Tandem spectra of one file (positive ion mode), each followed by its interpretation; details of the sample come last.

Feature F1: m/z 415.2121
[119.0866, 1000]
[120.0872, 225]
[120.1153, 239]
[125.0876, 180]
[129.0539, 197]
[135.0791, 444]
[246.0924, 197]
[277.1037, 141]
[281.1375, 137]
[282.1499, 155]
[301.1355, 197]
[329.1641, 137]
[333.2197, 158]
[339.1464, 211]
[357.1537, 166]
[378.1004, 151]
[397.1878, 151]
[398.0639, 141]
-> Ion C24H31O6+, likely [M+H]+ of C24H30O6; structure open. Some main peaks are unassigned, so the spectrum may be mixed. Elutes at 5.4 min.

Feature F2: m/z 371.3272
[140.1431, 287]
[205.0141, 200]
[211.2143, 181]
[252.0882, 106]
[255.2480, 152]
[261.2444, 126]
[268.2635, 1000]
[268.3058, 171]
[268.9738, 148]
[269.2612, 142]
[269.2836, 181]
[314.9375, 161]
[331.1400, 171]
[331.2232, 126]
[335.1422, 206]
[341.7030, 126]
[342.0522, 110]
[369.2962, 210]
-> Ion formula probably C21H43N2O3+. A better scan would help confirm this. Elutes at 5.4 min.

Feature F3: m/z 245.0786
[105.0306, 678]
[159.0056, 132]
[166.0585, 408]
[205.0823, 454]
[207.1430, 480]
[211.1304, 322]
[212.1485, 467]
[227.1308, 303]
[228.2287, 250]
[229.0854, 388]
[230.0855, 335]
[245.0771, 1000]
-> Ion formula C12H14NaO4+; adduct and structure open. Another ion of the same compound would help confirm this. Elutes at 5.7 min.

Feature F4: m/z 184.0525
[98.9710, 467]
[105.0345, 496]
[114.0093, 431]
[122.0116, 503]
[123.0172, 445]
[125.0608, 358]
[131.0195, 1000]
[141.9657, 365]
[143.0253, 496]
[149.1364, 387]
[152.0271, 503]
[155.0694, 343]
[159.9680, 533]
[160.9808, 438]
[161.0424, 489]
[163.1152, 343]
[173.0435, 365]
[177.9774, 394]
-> Precursor loses CH4O to 152.0271. Elutes at 5.7 min.

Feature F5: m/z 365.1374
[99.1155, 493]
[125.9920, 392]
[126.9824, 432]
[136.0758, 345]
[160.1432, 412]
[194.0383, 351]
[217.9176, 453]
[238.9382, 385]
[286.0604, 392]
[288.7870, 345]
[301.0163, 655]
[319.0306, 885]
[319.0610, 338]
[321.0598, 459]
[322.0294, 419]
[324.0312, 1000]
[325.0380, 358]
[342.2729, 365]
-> No annotation. Elutes at 5.8 min.

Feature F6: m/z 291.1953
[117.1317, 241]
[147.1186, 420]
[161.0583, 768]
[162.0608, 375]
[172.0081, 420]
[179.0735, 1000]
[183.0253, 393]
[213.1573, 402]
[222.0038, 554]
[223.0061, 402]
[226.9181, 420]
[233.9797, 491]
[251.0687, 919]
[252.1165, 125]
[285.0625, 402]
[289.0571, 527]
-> Ion formula probably C18H27O3+. Some main peaks are unassigned, so the spectrum may be mixed. Elutes at 5.9 min.

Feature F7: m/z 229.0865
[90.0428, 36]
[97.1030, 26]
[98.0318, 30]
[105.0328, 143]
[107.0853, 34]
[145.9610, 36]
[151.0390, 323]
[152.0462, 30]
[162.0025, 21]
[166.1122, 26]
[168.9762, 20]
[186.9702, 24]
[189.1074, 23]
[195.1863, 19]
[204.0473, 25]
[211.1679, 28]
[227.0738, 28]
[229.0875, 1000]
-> Ion C14H13O3+, likely [M+H]+ of C14H12O3; structure open. Confidence 0.83. Elutes at 6.2 min.
Annotated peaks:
  105.0328 = C7H5O+
  151.0390 = C8H7O3+
  229.0875 = C14H13O3+ (precursor)
Chance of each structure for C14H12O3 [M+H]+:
  oxybenzone, COc1ccc(C(=O)c2ccccc2)c(O)c1, p=0.30
  (2-hydroxy-5-methoxyphenyl)-phenylmethanone, COc1ccc(O)c(C(=O)c2ccccc2)c1, p=0.05
  something else, p=0.65

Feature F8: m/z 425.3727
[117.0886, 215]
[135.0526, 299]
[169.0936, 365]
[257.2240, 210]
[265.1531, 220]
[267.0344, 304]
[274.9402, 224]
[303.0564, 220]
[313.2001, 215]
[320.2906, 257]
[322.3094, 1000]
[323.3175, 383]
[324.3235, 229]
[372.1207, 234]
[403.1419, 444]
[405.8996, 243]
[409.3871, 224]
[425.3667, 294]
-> Ion formula probably C25H49N2O3+. A better scan would help confirm this. Some main peaks are unassigned, so the spectrum may be mixed. Elutes at 6.2 min.

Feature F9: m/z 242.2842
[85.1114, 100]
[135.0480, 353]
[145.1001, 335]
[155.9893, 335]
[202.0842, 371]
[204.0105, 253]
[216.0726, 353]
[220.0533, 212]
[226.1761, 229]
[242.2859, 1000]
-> Ion formula probably C16H36N+. Some main peaks are unassigned, so the spectrum may be mixed. Elutes at 6.2 min.

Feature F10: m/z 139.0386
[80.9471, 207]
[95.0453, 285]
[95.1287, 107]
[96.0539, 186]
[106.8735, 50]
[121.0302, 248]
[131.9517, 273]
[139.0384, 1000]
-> Ion C7H7O3+, likely [M+H]+ of C7H6O3; structure open. Elutes at 6.3 min.

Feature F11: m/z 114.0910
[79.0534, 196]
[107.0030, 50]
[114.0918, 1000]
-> Ion formula probably C6H12NO+. A better scan would help confirm this. Confidence 0.88. Elutes at 6.3 min.
Annotated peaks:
  79.0534 = C6H7+
  114.0918 = C6H12NO+ (precursor)

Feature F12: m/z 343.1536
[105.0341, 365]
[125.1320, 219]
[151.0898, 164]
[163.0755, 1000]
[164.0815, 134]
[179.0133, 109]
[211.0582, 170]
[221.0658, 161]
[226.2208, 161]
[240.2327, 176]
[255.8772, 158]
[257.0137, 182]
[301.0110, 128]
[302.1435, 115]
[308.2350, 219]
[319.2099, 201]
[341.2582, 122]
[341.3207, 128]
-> Tentatively Di(propylene glycol) dibenzoate, CC(COCC(C)OC(=O)c1ccccc1)OC(=O)c1ccccc1 (C20H22O5, [M+H]+). Some main peaks are unassigned, so the spectrum may be mixed. Elutes at 6.3 min.

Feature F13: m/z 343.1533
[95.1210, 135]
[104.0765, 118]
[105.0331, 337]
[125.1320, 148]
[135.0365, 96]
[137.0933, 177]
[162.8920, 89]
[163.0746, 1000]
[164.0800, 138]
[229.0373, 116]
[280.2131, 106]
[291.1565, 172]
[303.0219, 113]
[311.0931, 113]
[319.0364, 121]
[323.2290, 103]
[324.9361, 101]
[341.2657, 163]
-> Likely Di(propylene glycol) dibenzoate, CC(COCC(C)OC(=O)c1ccccc1)OC(=O)c1ccccc1 (C20H22O5, [M+H]+). Elutes at 6.4 min.

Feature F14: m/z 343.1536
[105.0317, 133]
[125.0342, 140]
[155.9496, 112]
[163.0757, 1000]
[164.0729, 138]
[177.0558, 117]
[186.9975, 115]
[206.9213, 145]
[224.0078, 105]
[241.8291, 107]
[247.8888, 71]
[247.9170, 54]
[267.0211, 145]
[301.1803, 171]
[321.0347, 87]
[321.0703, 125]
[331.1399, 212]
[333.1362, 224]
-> Tentatively Di(propylene glycol) dibenzoate, CC(COCC(C)OC(=O)c1ccccc1)OC(=O)c1ccccc1 (C20H22O5, [M+H]+). Some main peaks are unassigned, so the spectrum may be mixed. Elutes at 6.4 min.

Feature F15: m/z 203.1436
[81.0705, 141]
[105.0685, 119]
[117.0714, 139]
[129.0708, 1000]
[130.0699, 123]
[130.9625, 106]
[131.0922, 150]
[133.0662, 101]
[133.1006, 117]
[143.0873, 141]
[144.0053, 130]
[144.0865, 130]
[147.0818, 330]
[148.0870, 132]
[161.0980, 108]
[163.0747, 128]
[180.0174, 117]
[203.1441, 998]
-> Ion C14H19O+, likely [M+H]+ of C14H18O; structure open. Elutes at 6.4 min.

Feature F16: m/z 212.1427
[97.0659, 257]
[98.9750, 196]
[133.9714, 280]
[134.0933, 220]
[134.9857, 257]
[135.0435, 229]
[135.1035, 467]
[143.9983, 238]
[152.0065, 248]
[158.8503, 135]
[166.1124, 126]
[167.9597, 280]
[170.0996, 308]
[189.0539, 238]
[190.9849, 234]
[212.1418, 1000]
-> Ion formula probably C15H18N+. A better scan would help confirm this. Some main peaks are unassigned, so the spectrum may be mixed. Elutes at 6.6 min.

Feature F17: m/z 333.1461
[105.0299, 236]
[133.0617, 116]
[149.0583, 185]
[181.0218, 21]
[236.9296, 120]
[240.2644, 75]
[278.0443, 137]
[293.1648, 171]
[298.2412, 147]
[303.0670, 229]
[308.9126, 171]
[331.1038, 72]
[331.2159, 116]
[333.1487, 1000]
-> Ion formula C20H22NaO3+; adduct and structure open. Another ion of the same compound would help confirm this. Elutes at 6.8 min.

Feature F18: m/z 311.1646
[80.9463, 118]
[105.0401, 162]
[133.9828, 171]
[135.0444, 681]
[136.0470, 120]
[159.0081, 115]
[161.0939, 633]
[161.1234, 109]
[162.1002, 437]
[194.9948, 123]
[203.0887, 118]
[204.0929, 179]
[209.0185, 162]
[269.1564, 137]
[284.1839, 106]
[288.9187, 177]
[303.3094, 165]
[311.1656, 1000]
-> Tentatively Avobenzone, COc1ccc(C(=O)CC(=O)c2ccc(C(C)(C)C)cc2)cc1 (C20H22O3, [M+H]+). Some main peaks are unassigned, so the spectrum may be mixed. Elutes at 6.8 min.

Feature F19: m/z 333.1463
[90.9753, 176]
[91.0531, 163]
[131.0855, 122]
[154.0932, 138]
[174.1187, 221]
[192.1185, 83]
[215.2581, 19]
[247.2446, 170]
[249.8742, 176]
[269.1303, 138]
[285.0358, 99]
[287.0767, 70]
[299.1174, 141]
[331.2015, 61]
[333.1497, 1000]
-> Precursor loses CH2O2 + H2O to 269.1303. Elutes at 6.8 min.

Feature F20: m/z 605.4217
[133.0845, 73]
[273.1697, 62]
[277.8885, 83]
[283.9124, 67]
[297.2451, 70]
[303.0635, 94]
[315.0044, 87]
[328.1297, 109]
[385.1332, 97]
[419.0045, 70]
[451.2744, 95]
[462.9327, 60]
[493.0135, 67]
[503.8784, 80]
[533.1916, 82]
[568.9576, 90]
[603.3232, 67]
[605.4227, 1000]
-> Ion formula C30H62NaO10+; adduct and structure open. Another ion of the same compound would help confirm this. Elutes at 6.9 min.

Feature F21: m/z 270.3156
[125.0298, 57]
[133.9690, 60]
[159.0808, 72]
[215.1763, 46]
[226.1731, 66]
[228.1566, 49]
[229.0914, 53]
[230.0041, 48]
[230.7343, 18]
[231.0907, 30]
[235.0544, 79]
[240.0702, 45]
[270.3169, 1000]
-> Ion formula probably C18H40N+. Elutes at 6.9 min.

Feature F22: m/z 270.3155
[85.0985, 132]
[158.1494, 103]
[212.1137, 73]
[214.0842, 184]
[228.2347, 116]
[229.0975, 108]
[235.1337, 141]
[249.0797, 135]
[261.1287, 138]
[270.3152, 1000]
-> Ion formula probably C18H40N+. Elutes at 7.0 min.

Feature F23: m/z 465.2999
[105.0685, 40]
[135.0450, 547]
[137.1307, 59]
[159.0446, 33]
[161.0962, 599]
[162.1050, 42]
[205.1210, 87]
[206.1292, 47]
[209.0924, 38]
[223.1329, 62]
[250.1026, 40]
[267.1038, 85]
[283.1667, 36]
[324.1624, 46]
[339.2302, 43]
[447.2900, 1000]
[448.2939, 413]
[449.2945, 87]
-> Ion formula probably C30H41O4+. Confidence 0.54. Elutes at 7.0 min.
Annotated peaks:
  135.0450 = C8H7O2+
  161.0962 = C11H13O+
  205.1210 = C13H17O2+
  223.1329 = C13H19O3+
  339.2302 = C23H31O2+
  447.2900 = C30H39O3+

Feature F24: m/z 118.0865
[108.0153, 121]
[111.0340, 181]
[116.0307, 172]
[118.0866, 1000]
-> Ion formula probably C5H12NO2+. Elutes at 7.1 min.

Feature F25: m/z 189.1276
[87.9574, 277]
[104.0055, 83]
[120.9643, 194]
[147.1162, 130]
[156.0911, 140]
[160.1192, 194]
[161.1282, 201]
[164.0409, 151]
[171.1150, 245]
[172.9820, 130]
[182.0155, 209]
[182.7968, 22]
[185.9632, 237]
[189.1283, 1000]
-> Ion formula C13H17O+; adduct and structure open. A better scan would help confirm this. Some main peaks are unassigned, so the spectrum may be mixed. Elutes at 7.2 min.

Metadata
Species named by the depositors: Homo sapiens
Acquired on: maXis
Method: UPLC-Q-TOF maXis positive mode
Material: personal beauty product
Project: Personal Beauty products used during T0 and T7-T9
